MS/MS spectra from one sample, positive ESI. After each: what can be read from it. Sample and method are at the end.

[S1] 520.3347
59.0613 (40); 74.0972 (5); 87.0448 (12) (C4H7O2+); 88.1128 (16); 89.0605 (100) (C4H9O2+); 91.9306 (5); 102.0919 (6); 102.1284 (3); 131.0711 (3); 133.0863 (48) (C6H13O3+); 177.1125 (16) (C8H17O4+); 503.3080 (38) (C22H47O12+ loss of NH3); 504.3098 (7); 520.3419 (15) (C22H50NO12+ precursor)
Interpretation: Likely undecaethylene glycol, OCCOCCOCCOCCOCCOCCOCCOCCOCCOCCOCCO (C22H46O12, [M+NH4]+). Elutes at 1.8 min.
Ranked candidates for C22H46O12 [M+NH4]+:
75% undecaethylene glycol, OCCOCCOCCOCCOCCOCCOCCOCCOCCOCCOCCO
25% not listed

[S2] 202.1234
58.0660 (12) (C3H8N+); 74.0609 (20) (C3H8NO+); 98.0971 (100) (C6H12N+); 99.1003 (4); 102.0920 (5) (C5H12NO+); 112.0763 (4); 113.0966 (2); 123.1172 (4); 170.1542 (32); 171.0555 (5); 174.0916 (29) (C11H12NO+ loss of C2H4); 175.0950 (2); 202.1230 (81) (C13H16NO+ precursor)
Interpretation: Ion formula probably C13H16NO+. A better scan would help confirm this. Elutes at 1.8 min.
Ranked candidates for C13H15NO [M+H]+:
21% 6-ethoxy-2,4-dimethylquinoline, CCOc1ccc2nc(C)cc(C)c2c1
79% not listed

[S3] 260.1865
62.0609 (5) (C2H8NO+); 81.0707 (7) (C6H9+); 82.9899 (4); 83.0499 (7) (C5H7O+); 84.0815 (9) (C5H10N+); 85.0291 (5) (C4H5O2+); 85.0656 (6) (C5H9O+); 98.9760 (20); 102.0920 (61) (C5H12NO+); 103.0396 (8) (C4H7O3+); 113.0604 (5) (C6H9O2+); 116.9864 (16); 117.0104 (8); 120.0659 (11) (C4H10NO3+); 123.1172 (20) (C9H15+); 134.9967 (9); 147.0208 (3); 157.0764 (3); 158.0128 (6); 160.0971 (45) (C7H14NO3+); 165.0315 (12); 177.0437 (4); 183.0421 (23); 185.0711 (6); 228.0772 (5); 229.0027 (17); 229.0609 (8); 260.1859 (100) (C13H26NO4+ precursor)
Interpretation: Ion formula probably C13H26NO4+. Elutes at 1.9 min.

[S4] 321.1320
59.0613 (33); 69.0706 (2) (C5H9+); 75.0449 (12) (C3H7O2+); 81.0706 (5) (C6H9+); 83.0498 (6) (C5H7O+); 84.0812 (2); 85.0654 (4) (C5H9O+); 88.1127 (6); 95.0862 (5) (C7H11+); 97.0655 (6) (C6H9O+); 99.0446 (4) (C5H7O2+); 102.0921 (19); 103.0958 (2); 109.0657 (2) (C7H9O+); 113.0603 (5) (C6H9O2+); 115.0396 (2) (C5H7O3+); 119.0494 (15) (C8H7O+); 121.1017 (2) (C9H13+); 123.0809 (1) (C8H11O+); 123.1175 (4) (C9H15+); 127.0161 (5) (C7H4NaO+); 163.0757 (20) (C10H11O2+); 164.0792 (4); 220.1338 (14); 221.1375 (2); 261.0870 (5); 289.0322 (2); 321.1316 (100) (C15H22NaO6+ precursor)
Interpretation: Ion formula probably C15H22NaO6+. Another ion of the same compound would help confirm this. Elutes at 1.9 min.

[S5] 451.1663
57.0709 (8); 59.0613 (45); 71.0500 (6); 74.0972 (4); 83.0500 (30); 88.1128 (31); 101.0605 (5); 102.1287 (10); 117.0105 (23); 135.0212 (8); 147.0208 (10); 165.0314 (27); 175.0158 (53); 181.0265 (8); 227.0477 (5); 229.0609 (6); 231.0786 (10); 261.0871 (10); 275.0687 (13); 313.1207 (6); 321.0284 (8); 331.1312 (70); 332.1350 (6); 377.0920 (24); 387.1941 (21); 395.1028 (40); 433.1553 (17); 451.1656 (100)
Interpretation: Low-mass fragments fit 102.1287 C6H16N+, 88.1128 C5H14N+, 74.0972 C4H12N+, 59.0613 C2H7N2+, 57.0709 C4H9+. Tentative formulas, best first: C21H28N2O7P+ (100% of fragment height). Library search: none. Elutes at 1.9 min.

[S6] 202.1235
102.0919 (2) (C5H12NO+); 145.0888 (1); 171.0555 (3); 173.0838 (1); 174.0916 (36) (C11H12NO+ loss of C2H4); 175.0952 (3); 202.1229 (100) (C13H16NO+ precursor)
Interpretation: Ion formula probably C13H16NO+. Elutes at 1.9 min.
Ranked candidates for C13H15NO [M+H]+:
37% 6-ethoxy-2,4-dimethylquinoline, CCOc1ccc2nc(C)cc(C)c2c1
63% not listed

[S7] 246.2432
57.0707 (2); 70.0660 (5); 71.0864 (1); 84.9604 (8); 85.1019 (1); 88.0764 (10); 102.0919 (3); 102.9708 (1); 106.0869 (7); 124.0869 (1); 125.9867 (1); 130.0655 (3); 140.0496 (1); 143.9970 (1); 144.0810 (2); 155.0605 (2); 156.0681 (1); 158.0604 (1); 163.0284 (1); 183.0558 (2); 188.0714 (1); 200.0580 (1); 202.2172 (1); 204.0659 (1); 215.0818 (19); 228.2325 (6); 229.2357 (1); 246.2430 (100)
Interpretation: Composition C14H32NO2+; not identified further. Elutes at 2.0 min.

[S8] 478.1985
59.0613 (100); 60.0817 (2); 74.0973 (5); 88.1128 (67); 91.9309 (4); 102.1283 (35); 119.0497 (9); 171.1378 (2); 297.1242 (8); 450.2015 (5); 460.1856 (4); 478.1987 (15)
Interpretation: Low-mass fragments fit 102.1283 C6H16N+, 88.1128 C5H14N+, 59.0613 C2H7N2+. Tentative formulas, best first: C26H28N3O6+ (87% of fragment height). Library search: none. Elutes at 2.0 min.

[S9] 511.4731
55.0551 (5) (C4H7+); 57.0708 (48) (C4H9+); 59.0613 (100); 69.0706 (3); 71.0864 (65) (C5H11+); 83.0499 (7) (C5H7O+); 85.1019 (44) (C6H13+); 86.0972 (4); 88.1129 (38); 89.0603 (5); 91.9302 (4); 97.0768 (5); 99.1175 (7) (C7H15+); 101.0604 (27) (C5H9O2+); 102.1283 (12); 104.1076 (12); 111.0446 (24) (C6H7O2+); 113.1329 (5) (C8H17+); 127.1482 (3); 129.0550 (30) (C6H9O3+); 147.0656 (19) (C6H11O4+); 184.0735 (16); 311.2584 (17) (C19H35O3+); 312.2620 (2); 329.2693 (6) (C19H37O4+)
Interpretation: Composition C32H63O4+; not identified further. Elutes at 2.0 min.

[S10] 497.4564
55.0552 (3); 57.0708 (58) (C4H9+); 59.0613 (69); 69.0708 (3); 71.0864 (69) (C5H11+); 73.0291 (3); 83.0499 (16) (C5H7O+); 83.0612 (47); 85.1019 (52) (C6H13+); 87.0449 (6) (C4H7O2+); 88.1128 (35); 89.0604 (6); 91.9303 (6); 99.1176 (6) (C7H15+); 101.0603 (32) (C5H9O2+); 102.1284 (15); 111.0446 (32) (C6H7O2+); 113.1334 (7) (C8H17+); 119.0860 (3); 129.0550 (36) (C6H9O3+); 147.0654 (26) (C6H11O4+); 195.0415 (12); 297.2432 (14) (C18H33O3+); 311.2591 (8) (C19H35O3+); 437.1945 (100); 438.1990 (26); 480.1924 (13); 481.1926 (3)
Interpretation: Ion formula probably C31H61O4+. Elutes at 2.1 min.

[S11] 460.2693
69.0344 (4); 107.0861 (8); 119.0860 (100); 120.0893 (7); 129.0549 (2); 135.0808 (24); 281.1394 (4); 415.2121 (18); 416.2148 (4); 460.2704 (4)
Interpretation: Neutral losses: C2H7N to 415.2121. Tentative formulas, best first: C26H38NO6+ (86% of fragment height). If C26H38NO6+: fragments: 415.2121 C24H31O6+, 281.1394 C15H21O5+, 135.0808 C9H11O+, 119.0860 C9H11+, 107.0861 C8H11+, 69.0344 C4H5O+. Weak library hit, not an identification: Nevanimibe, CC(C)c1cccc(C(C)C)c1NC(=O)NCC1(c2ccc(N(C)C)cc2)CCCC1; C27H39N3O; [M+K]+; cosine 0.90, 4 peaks. Elutes at 2.2 min.

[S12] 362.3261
57.0708 (2) (C4H9+); 70.0659 (9) (C4H8N+); 71.0863 (1) (C5H11+); 72.0815 (1); 84.0814 (1); 86.0972 (2) (C5H12N+); 88.0764 (7) (C4H10NO+); 91.9330 (1); 102.0919 (5) (C5H12NO+); 119.0494 (1); 132.1022 (6) (C6H14NO2+); 146.1176 (6) (C7H16NO2+); 212.2367 (2); 256.2637 (21) (C16H34NO+); 257.2673 (3); 300.2902 (29) (C18H38NO2+ loss of C2H6O2); 301.2935 (4); 344.3163 (2) (C20H42NO3+ loss of H2O); 362.3268 (100) (C20H44NO4+ precursor)
Interpretation: [M+H]+ of C20H43NO4; a weak lead is CCCCCCCCCCCCN(CCOCCO)CCOCCO or something close to it. Elutes at 2.2 min.
Ranked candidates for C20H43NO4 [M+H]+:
56% CCCCCCCCCCCCN(CCOCCO)CCOCCO
44% not listed

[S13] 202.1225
102.0921 (1); 145.0886 (1); 173.0834 (1); 174.0915 (38) (C11H12NO+ loss of C2H4); 175.0950 (3); 202.1228 (100) (C13H16NO+ precursor)
Interpretation: [M+H]+ of C13H15NO; best candidate, uncertain: 6-ethoxy-2,4-dimethylquinoline, CCOc1ccc2nc(C)cc(C)c2c1. Elutes at 2.2 min.
Ranked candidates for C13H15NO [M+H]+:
67% 6-ethoxy-2,4-dimethylquinoline, CCOc1ccc2nc(C)cc(C)c2c1
33% not listed

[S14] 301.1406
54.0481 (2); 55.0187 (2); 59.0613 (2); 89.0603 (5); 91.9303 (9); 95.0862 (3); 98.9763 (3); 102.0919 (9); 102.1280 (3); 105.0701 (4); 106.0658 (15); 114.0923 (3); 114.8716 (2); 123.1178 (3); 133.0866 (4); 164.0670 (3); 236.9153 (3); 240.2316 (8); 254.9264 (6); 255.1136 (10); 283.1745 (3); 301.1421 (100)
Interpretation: Low-mass fragments fit 123.1178 C9H15+, 106.0658 C7H8N+, 105.0701 C8H9+, 102.1280 C6H16N+, 95.0862 C7H11+, 89.0603 C4H9O2+, 59.0613 C2H7N2+, 55.0187 C3H3O+. Possible markers: 89.0603 (polyethylene glycol unit). No formula scored well. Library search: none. Elutes at 2.3 min.

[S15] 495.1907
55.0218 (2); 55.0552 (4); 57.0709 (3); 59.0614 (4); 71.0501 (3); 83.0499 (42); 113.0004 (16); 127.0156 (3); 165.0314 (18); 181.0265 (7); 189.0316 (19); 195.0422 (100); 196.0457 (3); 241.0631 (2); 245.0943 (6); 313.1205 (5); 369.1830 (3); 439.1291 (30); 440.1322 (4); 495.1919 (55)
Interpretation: Neutral losses: C4H8 to 439.1291. Tentative formulas, best first: C21H37O9P2+ (89% of fragment height). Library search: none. Elutes at 2.3 min.

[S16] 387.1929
57.0708 (8) (C4H9+); 71.0499 (12) (C4H7O+); 83.0499 (21) (C5H7O+); 91.9322 (2); 101.0602 (8) (C5H9O2+); 147.1172 (2); 175.0157 (88); 176.0193 (4); 227.0470 (5) (C12H7N2O3+); 231.0782 (10) (C12H11N2O3+); 275.0681 (15) (C13H11N2O5+); 331.1309 (100) (C17H19N2O5+ loss of C4H8); 332.1345 (10); 387.1938 (48) (C21H27N2O5+ precursor)
Interpretation: Ion formula probably C21H27N2O5+. Elutes at 2.3 min.

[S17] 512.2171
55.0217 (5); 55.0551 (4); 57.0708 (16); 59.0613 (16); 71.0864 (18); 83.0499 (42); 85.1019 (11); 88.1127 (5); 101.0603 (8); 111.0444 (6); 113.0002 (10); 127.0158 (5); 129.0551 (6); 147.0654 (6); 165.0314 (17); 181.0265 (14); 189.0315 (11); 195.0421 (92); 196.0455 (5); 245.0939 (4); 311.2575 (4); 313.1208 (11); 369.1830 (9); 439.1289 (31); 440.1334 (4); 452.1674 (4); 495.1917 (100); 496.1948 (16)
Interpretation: Neutral losses: NH3 to 495.1917. Low-mass fragments fit 88.1127 C5H14N+, 85.1019 C6H13+, 71.0864 C5H11+, 59.0613 C2H7N2+, 57.0708 C4H9+. Tentative formulas, best first: C30H30N3O5+ (92% of fragment height). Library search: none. Elutes at 2.3 min.

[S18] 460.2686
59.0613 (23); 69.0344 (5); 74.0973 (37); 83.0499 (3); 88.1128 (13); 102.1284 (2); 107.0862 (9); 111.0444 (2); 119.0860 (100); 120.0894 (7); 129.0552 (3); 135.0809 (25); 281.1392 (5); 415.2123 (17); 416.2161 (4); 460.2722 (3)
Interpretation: Neutral losses: C2H7N to 415.2123. Low-mass fragments fit 119.0860 C9H11+, 107.0862 C8H11+, 88.1128 C5H14N+, 74.0973 C4H12N+, 59.0613 C2H7N2+. No formula scored well. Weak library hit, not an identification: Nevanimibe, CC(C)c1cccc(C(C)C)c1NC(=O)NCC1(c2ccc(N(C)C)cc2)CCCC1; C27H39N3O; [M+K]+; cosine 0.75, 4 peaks. Elutes at 2.3 min.

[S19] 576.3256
59.0613 (29); 60.0817 (8) (C3H10N+); 64.0367 (2); 86.0972 (31) (C5H12N+); 87.1003 (2); 88.1125 (3); 89.0603 (5) (C4H9O2+); 91.9326 (2); 102.1284 (5) (C6H16N+); 104.1076 (74) (C5H14NO+); 105.1109 (7); 125.0002 (11) (C2H6O4P+); 132.1387 (24) (C7H18NO+); 133.0861 (2); 184.0737 (100) (C5H15NO4P+); 185.0775 (12); 227.2002 (5) (C14H27O2+); 558.3118 (4); 576.3263 (45) (C28H51NO9P+ precursor)
Interpretation: A weak lead: LPC 20:4;O2, C28H50NO9P, [M+H]+. A better scan would help confirm this. Elutes at 2.4 min.

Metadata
Sample origin: Homo sapiens
Acquired on: Q-Exactive
Preparation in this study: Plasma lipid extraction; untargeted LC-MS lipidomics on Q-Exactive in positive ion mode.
Method: positive mode LC-MS, Q-Exactive
Material: plasma
Clinical group: normal control
Data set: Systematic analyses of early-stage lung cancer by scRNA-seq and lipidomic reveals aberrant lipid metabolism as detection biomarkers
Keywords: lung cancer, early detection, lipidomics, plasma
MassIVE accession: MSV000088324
